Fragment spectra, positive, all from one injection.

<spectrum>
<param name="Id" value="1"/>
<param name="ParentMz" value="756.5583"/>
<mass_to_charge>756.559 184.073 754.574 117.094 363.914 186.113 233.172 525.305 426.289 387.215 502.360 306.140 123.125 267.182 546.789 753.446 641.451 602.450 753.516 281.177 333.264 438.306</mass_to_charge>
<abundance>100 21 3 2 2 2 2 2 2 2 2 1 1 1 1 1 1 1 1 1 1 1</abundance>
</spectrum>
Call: Ion C42H79NO8P+, likely [M+H]+ of C42H78NO8P; structure open. This scan alone may not settle the call. It comes off at 708 s.
Annotated peaks: 756.559 = C42H79NO8P+ precursor; 641.451 = C36H66O7P+; 602.450 = C33H65NO6P+; 502.360 = C27H53NO5P+; 333.264 = C18H37O5+; 233.172 = C12H25O4+; 186.113 = C9H16NO3+

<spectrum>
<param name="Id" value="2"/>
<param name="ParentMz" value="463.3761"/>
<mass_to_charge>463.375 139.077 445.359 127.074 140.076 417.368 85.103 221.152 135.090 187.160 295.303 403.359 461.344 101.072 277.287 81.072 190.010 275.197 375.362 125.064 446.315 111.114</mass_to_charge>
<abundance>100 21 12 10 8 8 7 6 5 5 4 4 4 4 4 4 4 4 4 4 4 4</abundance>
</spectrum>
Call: The ion is C29H51O4+. This scan alone may not settle the call. It comes off at 709 s.

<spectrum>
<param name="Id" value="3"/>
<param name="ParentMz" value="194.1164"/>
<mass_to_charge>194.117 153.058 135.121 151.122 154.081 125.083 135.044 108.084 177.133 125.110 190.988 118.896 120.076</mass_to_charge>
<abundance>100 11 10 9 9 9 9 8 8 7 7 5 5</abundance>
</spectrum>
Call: The ion is C11H16NO2+. This scan alone may not settle the call. It comes off at 714 s.

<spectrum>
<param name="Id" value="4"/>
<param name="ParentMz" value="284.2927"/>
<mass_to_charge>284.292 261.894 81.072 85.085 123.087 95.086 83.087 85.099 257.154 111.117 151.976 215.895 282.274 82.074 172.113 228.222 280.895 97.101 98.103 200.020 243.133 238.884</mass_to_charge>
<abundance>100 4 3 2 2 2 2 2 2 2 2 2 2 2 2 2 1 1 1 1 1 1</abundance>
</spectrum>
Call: Tentative composition C18H38NO+. It comes off at 714 s.

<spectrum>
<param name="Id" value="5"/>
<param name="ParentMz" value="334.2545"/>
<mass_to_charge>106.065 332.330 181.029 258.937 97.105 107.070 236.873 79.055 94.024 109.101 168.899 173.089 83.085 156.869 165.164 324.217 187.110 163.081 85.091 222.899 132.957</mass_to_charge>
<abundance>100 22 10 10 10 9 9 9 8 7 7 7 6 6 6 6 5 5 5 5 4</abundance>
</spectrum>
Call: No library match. Tentative formulas, best first: C17H36NO5+ (score 0.16, explains 47%); C21H36NS+ (score 0.14, explains 33%); C24H32N+ (score 0.13, explains 33%). Small ions: 165.164 C12H21+, 109.101 C8H13+, 106.065 C7H8N+, 83.085 C6H11+, 79.055 C6H7+. It comes off at 715 s.

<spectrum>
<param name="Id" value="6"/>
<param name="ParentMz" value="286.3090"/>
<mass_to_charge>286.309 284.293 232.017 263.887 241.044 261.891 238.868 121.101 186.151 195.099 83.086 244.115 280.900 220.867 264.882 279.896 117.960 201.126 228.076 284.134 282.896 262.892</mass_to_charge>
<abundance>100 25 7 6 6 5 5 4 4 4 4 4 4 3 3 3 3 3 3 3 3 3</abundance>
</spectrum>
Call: The ion is C18H40NO+. This scan alone may not settle the call. It comes off at 716 s.

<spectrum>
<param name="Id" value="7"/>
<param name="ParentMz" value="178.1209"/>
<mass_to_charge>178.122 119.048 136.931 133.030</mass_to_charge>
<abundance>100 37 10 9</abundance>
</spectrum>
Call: Tentative composition C11H16NO+. It comes off at 717 s.
Annotated peaks: 178.122 = C11H16NO+ precursor; 119.048 = C8H7O+

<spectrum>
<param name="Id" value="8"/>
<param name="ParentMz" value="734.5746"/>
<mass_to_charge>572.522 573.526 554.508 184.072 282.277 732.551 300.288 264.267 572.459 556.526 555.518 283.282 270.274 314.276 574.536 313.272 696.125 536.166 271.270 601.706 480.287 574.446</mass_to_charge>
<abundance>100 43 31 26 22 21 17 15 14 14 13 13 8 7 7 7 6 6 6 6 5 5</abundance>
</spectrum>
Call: Ion C40H80NO10+, likely [M+H]+ of C40H79NO10; structure open. It comes off at 719 s.
Annotated peaks: 574.536 = C34H72NO5+; 572.522 = C34H70NO5+; 556.526 = C34H70NO4+; 554.508 = C34H68NO4+; 313.272 = C19H37O3+; 300.288 = C18H38NO2+; 282.277 = C18H36NO+; 264.267 = C18H34N+

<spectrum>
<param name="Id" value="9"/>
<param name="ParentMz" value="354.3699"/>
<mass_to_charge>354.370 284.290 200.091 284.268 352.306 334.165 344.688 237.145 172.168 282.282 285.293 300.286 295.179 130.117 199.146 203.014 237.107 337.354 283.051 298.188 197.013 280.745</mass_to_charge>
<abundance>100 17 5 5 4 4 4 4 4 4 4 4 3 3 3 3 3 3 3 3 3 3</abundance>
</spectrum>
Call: The ion is C23H48NO+. This scan alone may not settle the call. It comes off at 721 s.

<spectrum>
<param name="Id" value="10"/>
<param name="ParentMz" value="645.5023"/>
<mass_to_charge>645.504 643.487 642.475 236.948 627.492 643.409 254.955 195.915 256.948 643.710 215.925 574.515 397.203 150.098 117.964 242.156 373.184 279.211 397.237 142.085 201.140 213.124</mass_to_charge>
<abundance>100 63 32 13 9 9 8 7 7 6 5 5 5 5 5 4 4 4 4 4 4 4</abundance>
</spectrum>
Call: Tentative composition C40H69O6+. This scan alone may not settle the call. It comes off at 723 s.

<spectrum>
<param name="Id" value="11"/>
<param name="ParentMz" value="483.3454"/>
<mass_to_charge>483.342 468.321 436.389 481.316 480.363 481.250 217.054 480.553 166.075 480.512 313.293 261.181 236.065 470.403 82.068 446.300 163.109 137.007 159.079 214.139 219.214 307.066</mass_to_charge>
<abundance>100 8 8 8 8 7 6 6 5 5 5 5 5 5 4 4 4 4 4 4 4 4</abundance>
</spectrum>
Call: Tentative composition C31H47O4+. This scan alone may not settle the call. It comes off at 725 s.

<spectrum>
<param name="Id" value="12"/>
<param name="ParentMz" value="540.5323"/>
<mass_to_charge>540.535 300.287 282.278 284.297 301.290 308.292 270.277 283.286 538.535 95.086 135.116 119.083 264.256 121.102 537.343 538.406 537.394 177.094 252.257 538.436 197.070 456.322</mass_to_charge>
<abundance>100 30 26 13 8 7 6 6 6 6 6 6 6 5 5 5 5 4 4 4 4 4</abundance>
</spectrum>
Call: Tentative composition C34H70NO3+. This scan alone may not settle the call. It comes off at 729 s.

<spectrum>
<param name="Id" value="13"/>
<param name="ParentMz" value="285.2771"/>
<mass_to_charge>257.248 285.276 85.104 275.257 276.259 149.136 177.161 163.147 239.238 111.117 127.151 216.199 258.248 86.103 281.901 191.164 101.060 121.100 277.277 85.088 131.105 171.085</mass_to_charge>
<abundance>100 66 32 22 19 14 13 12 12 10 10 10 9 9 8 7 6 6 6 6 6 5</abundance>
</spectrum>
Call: Tentatively ethyl hexadecanoate, CCCCCCCCCCCCCCCC(=O)OCC or a related isomer (C18H36O2, [M+H]+). Likely class: Fatty Acyls. It comes off at 730 s.
Annotated peaks: 285.276 = C18H37O2+ precursor; 257.248 = C16H33O2+; 239.238 = C16H31O+; 131.105 = C7H15O2+; 121.100 = C9H13+; 111.117 = C8H15+; 101.060 = C5H9O2+
Chance of each structure for C18H36O2 [M+H]+: ethyl hexadecanoate, CCCCCCCCCCCCCCCC(=O)OCC: 0.58; Palmityl acetate, CCCCCCCCCCCCCCCCOC(C)=O: 0.05; stearic acid, CCCCCCCCCCCCCCCCCC(=O)O: 0.04; none of these: 0.33

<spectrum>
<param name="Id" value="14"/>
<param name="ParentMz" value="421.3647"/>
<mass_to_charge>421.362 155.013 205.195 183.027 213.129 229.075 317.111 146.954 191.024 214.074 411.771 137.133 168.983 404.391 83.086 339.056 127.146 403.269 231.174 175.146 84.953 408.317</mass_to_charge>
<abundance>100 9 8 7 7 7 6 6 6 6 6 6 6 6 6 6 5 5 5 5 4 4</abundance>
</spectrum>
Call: Tentative composition C27H49O3+. It comes off at 731 s.

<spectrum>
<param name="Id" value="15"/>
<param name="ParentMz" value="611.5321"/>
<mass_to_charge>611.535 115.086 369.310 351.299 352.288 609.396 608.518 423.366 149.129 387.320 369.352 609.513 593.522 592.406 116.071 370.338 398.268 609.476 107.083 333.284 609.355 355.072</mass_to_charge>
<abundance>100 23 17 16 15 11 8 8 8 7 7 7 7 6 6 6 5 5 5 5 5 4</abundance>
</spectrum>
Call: Tentatively NAOrn 15:0/16:0, CCCCCCCCCCCCCCC(=O)OC(CCCCCCCC)CCCCCCC(=O)NC(CCCN)C(=O)O or a related isomer (C36H70N2O5, [M+H]+). It comes off at 732 s.

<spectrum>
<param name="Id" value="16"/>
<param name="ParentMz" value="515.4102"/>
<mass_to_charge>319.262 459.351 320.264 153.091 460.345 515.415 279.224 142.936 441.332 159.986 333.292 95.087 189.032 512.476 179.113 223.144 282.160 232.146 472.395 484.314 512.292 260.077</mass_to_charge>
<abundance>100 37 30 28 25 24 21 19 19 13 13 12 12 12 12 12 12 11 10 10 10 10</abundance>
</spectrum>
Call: Tentative composition C33H55O4+. This scan alone may not settle the call. It comes off at 735 s.

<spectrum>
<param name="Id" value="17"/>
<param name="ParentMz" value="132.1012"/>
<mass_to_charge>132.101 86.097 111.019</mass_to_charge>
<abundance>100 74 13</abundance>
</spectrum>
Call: Likely Leucine, CC(C)CC(N)C(=O)O or a close isomer (C6H13NO2, [M+H]+). Likely class: Carboxylic acids and derivatives. It comes off at 737 s.
Annotated peaks: 132.101 = C6H14NO2+ precursor; 86.097 = C5H12N+
Chance of each structure for C6H13NO2 [M+H]+: Leucine, CC(C)CC(N)C(=O)O: 0.72; Isoleucine, CCC(C)C(N)C(=O)O: 0.05; none of these: 0.23

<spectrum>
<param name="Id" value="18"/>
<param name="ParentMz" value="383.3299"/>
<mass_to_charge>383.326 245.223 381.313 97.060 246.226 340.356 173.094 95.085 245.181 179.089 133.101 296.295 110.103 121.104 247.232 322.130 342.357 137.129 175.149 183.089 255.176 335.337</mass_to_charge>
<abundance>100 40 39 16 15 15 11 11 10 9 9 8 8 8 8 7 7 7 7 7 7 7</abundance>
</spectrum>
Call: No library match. Formula: undetermined. Small ions: 133.101 C10H13+. It comes off at 737 s.

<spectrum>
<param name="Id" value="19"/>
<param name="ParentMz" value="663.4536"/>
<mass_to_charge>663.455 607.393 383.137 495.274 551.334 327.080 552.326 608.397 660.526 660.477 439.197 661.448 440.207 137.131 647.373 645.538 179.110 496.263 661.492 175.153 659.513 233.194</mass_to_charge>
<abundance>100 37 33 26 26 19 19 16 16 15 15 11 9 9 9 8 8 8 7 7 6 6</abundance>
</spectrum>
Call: Ion C42H64O4P+, likely [M+H]+ of C42H63O4P; structure open. It comes off at 739 s.

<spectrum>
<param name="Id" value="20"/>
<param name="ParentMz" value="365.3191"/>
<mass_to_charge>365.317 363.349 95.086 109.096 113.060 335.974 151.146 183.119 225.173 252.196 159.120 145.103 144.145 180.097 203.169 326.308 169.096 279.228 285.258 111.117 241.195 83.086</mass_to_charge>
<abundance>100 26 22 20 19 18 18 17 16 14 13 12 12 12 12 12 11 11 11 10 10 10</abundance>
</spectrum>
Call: Tentative composition C27H41+. This scan alone may not settle the call. Much of the strong signal is not assigned to this ion. It comes off at 740 s.

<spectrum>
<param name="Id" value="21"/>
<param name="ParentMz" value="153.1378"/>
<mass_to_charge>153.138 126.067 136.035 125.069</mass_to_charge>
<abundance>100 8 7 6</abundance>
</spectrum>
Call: Tentative composition C9H17N2+. This scan alone may not settle the call. It comes off at 742 s.

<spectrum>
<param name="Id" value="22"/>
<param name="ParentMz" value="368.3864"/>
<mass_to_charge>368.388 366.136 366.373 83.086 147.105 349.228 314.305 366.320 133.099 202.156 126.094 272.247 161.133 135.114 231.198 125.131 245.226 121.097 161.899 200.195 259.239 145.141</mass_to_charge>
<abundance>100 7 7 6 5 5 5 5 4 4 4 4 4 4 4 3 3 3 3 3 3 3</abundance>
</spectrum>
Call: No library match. Formula: undetermined. Small ions: 161.133 C12H17+, 125.131 C9H17+, 83.086 C6H11+. It comes off at 743 s.

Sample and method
Organism: Mus musculus
Acquired on: maXis
Preparation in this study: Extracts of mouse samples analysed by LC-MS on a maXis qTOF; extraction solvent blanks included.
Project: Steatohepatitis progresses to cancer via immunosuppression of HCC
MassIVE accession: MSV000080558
